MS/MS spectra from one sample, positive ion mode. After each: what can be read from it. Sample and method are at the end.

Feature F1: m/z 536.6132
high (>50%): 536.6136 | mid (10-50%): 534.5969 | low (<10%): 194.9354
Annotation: Best ion formula, uncertain: C37H78N+. This scan alone may not settle the call. Retention time: 8.3 min.

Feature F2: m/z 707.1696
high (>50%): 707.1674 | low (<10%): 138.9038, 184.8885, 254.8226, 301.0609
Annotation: Likely siloxane background ion. This scan alone may not settle the call. Retention time: 9.5 min.

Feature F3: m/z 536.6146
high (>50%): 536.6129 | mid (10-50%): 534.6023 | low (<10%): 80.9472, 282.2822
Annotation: Best ion formula, uncertain: C37H78N+. Retention time: 8.3 min.

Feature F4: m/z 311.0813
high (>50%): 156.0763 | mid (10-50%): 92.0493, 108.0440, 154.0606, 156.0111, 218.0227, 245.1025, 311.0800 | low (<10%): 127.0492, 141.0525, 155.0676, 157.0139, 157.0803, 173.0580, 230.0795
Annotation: Likely Sulfadimethoxine, COc1cc(NS(=O)(=O)c2ccc(N)cc2)nc(OC)n1 (C12H14N4O4S, [M+H]+). Retention time: 3.9 min.
Structure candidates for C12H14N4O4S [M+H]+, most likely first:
Sulfadimethoxine, COc1cc(NS(=O)(=O)c2ccc(N)cc2)nc(OC)n1 79%
sulphamoprine, COc1cc(OC)nc(NS(=O)(=O)c2ccc(N)cc2)n1 9%
Sulfadoxine, COc1ncnc(NS(=O)(=O)c2ccc(N)cc2)c1OC 5%
none of these 7%
Assigned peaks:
92.0493: C6H6N+ (*c1ccc(N)cc1)
108.0440: C6H6NO+
154.0606: C6H8N3O2+ (*Nc1cc(OC)nc(OC)n1)
156.0111: C6H6NO2S+ (*S(=O)(=O)c1ccc(N)cc1)
156.0763: C6H10N3O2+ (*Nc1cc(OC)nc(OC)n1)
218.0227: C6H8N3O4S+ (*S(=O)(=O)Nc1cc(OC)nc(OC)n1)
245.1025: C12H13N4O2+ loss of H2O2S
311.0800: C12H15N4O4S+ (precursor)

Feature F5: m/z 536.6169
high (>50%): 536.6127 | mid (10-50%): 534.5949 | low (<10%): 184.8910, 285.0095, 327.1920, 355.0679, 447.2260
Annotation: Best ion formula, uncertain: C37H78N+. This scan alone may not settle the call. Retention time: 8.6 min.

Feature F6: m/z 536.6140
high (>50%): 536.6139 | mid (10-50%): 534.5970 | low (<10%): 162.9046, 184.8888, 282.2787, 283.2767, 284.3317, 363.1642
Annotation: Ion formula C37H78N+; adduct and structure open. Retention time: 9.5 min.

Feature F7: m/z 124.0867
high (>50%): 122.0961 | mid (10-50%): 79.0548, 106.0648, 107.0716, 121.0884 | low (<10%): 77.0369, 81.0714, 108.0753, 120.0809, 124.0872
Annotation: Best ion formula, uncertain: C6H10N3+. This scan alone may not settle the call. Some main peaks are unassigned, so the spectrum may be mixed. Retention time: 11.8 min.

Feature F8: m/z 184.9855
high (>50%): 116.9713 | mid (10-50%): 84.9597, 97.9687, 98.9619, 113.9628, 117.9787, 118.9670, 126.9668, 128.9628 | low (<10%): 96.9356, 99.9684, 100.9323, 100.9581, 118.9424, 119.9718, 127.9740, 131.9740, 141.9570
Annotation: Likely inorganic or metal-containing ion. Retention time: 12.2 min.

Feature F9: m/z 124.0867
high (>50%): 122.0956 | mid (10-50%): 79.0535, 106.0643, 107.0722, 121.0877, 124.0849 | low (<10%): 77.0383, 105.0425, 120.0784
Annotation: Best ion formula, uncertain: C6H10N3+. This spectrum alone may not be enough to confirm it. Some main peaks are unassigned, so the spectrum may be mixed. Retention time: 11.3 min.

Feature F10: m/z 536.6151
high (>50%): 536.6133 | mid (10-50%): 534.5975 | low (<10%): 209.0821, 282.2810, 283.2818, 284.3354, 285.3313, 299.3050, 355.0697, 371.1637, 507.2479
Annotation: Best ion formula, uncertain: C37H78N+. This scan alone may not settle the call. Retention time: 10.0 min.

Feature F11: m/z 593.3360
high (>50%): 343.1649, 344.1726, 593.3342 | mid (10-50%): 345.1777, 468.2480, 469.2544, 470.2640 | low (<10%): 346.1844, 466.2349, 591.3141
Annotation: Ion C33H45N4O6+, likely [M+H]+ of C33H44N4O6; structure open. Retention time: 4.1 min.
Structure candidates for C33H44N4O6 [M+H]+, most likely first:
CCC1=C(C)C(=O)NC1CC1=NC(=Cc2[nH]c(CC3NC(=O)C(CC)C3C)c(C)c2CCC(=O)O)C(CCC(=O)O)=C1C (in silico) 12%
CCC=C(C)C(Cc1[nH]c(C=C2N=C(CC3NC(=O)C(C)=C3CC)C(C)=C2CCC(=O)O)c(CCC(=O)O)c1C)NC=O 4%
none of these 84%
Assigned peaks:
343.1649: C19H23N2O4+
344.1726: C19H24N2O4+•
468.2480: C26H34N3O5+
469.2544: C28H37O6+
470.2640: C26H36N3O5+
593.3342: C33H45N4O6+ (precursor)

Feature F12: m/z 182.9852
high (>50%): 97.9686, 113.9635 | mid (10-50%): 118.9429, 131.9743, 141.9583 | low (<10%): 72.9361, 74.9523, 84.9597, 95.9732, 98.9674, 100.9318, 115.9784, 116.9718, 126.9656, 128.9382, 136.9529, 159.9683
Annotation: Likely inorganic or metal-containing ion. Retention time: 12.4 min.

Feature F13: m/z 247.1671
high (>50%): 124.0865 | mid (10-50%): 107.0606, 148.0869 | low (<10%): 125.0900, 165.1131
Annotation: Best ion formula, uncertain: C12H19N6+. Retention time: 9.1 min.
Assigned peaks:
107.0606: C6H7N2+
124.0865: C6H10N3+
148.0869: C8H10N3+ loss of C4H9N3
165.1131: C8H13N4+ loss of C4H6N2

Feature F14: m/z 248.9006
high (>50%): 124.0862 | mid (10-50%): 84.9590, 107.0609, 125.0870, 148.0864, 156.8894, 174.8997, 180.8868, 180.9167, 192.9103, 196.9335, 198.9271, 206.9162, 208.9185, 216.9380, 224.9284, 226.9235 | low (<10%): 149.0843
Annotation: Likely inorganic or metal-containing ion. Retention time: 12.4 min.

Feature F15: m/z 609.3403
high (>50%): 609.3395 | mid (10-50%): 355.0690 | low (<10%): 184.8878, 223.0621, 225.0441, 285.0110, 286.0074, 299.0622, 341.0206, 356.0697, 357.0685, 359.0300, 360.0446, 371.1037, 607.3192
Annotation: Likely siloxane background ion. Retention time: 9.0 min.

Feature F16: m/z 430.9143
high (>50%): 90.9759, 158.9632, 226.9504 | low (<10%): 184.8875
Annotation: Probably not a sample metabolite as such: salt cluster ion, C6H6O12Na7+. Retention time: 12.1 min.

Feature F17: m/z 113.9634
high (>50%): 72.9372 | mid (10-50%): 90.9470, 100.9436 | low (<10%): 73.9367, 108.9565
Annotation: Likely inorganic or metal-containing ion. Retention time: 12.3 min.

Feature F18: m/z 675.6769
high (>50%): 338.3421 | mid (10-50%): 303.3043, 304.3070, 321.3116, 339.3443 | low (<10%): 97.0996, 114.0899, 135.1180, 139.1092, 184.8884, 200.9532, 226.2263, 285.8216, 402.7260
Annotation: Ion formula C44H87N2O2+; adduct and structure open. This scan alone may not settle the call. Retention time: 9.2 min.
Assigned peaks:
303.3043: C22H39+
338.3421: C22H44NO+

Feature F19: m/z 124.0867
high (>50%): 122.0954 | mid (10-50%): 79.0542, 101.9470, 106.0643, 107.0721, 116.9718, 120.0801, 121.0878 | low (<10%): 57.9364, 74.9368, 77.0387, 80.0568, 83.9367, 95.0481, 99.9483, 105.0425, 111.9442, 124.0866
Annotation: Best ion formula, uncertain: C6H10N3+. This scan alone may not settle the call. Some main peaks are unassigned, so the spectrum may be mixed. Retention time: 12.2 min.

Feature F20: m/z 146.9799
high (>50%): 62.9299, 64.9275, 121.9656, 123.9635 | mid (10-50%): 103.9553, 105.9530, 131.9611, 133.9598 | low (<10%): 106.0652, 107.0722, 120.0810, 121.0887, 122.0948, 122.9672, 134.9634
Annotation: Likely inorganic or metal-containing ion. Retention time: 12.1 min.

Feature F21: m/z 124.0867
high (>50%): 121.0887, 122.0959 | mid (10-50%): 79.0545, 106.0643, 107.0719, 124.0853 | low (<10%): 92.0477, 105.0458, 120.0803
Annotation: Best ion formula, uncertain: C6H10N3+. This scan alone may not settle the call. Some main peaks are unassigned, so the spectrum may be mixed. Retention time: 11.8 min.

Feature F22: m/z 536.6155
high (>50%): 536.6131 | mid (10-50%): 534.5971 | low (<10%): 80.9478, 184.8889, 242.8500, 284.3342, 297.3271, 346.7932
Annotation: Best ion formula, uncertain: C37H78N+. Retention time: 9.0 min.

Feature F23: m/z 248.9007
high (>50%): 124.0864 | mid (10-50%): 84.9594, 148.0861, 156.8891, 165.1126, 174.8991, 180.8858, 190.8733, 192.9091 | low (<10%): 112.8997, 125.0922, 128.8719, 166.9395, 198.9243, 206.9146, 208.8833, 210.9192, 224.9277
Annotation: Likely inorganic or metal-containing ion. Retention time: 12.3 min.

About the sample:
Organism or sample type: Mus musculus
Mass spectrometer: maXis
Genotype: TH-Cre
Treatment: activating DREADD virus with C21
Material: cecal contents
Time: day 10 final
Tags: mouse, enteric nervous system
MassIVE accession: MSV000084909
